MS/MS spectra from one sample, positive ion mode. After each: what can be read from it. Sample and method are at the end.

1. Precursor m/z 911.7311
81.0704 = 194 = C6H9+ | 83.0868 = 136 = C6H11+ | 95.0859 = 204 = C7H11+ | 109.1025 = 134 = C8H13+ | 235.1311 = 145 = C12H20NaO3+ | 337.2408 = 125 | 461.3686 = 129 | 487.3740 = 141 | 597.4973 = 128 | 656.4996 = 187 = C39H69NaO6+• | 657.5117 = 125 | 739.5848 = 273 = C45H80NaO6+ | 740.5934 = 195 = C45H81NaO6+• | 757.5876 = 182 | 768.6339 = 116 | 781.5908 = 175 | 782.6021 = 171 = C47H83NaO7+• | 809.6263 = 535 = C49H86NaO7+ | 810.6287 = 308 | 893.7244 = 186 = C55H98NaO7+ (H2O lost) | 894.7278 = 196 = C55H99NaO7+• | 911.7299 = 1000 = C55H100NaO8+ (precursor)
Interpretation: Ion formula probably C55H100NaO8+. RT 6.1 min.

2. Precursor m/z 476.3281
85.0771 = 28 | 110.0724 = 12 | 131.0349 = 11 | 235.0513 = 264 | 236.0544 = 48 | 291.1141 = 473 = C16H20O3P+ | 292.1173 = 112 | 347.1766 = 1000 = C20H28O3P+ | 348.1801 = 251 | 349.1880 = 29 | 403.2390 = 441 | 404.2430 = 165 | 405.2496 = 11 | 459.3015 = 195 | 460.3053 = 75
Interpretation: Ion formula probably C28H47NO3P+. This ion alone may not settle the call. Estimated probability 0.83. RT 6.1 min.

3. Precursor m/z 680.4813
87.0453 = 38 | 115.0765 = 45 | 117.0913 = 79 | 175.1354 = 56 | 327.0771 = 102 | 383.1406 = 281 = C22H24O4P+ | 384.1443 = 83 | 439.2030 = 575 = C26H32O4P+ | 440.2061 = 146 | 495.1989 = 40 | 495.2654 = 1000 = C30H40O4P+ | 496.2691 = 406 | 497.2797 = 35 | 551.3276 = 545 | 552.3315 = 262 | 553.3452 = 35 | 607.3909 = 507 = C38H56O4P+ (C4H11N lost) | 608.3947 = 271 | 609.4069 = 31 | 663.4536 = 369 = C42H64O4P+ (NH3 lost) | 664.4548 = 193 | 665.4684 = 17
Interpretation: [M+NH4]+ of C42H63O4P, probably Tris(2,4-di-tert-butylphenyl)phosphate, CC(C)(C)c1ccc(OP(=O)(Oc2ccc(C(C)(C)C)cc2C(C)(C)C)Oc2ccc(C(C)(C)C)cc2C(C)(C)C)c(C(C)(C)C)c1. Estimated probability 0.85. RT 6.1 min.
Ranked candidates for C42H63O4P [M+NH4]+: Tris(2,4-di-tert-butylphenyl)phosphate, CC(C)(C)c1ccc(OP(=O)(Oc2ccc(C(C)(C)C)cc2C(C)(C)C)Oc2ccc(C(C)(C)C)cc2C(C)(C)C)c(C(C)(C)C)c1, p=0.85; none of these, p=0.15

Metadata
Instrument: Orbitrap (Q-Exactive)
Study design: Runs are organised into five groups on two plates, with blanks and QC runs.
Sample metadata: run type: blank
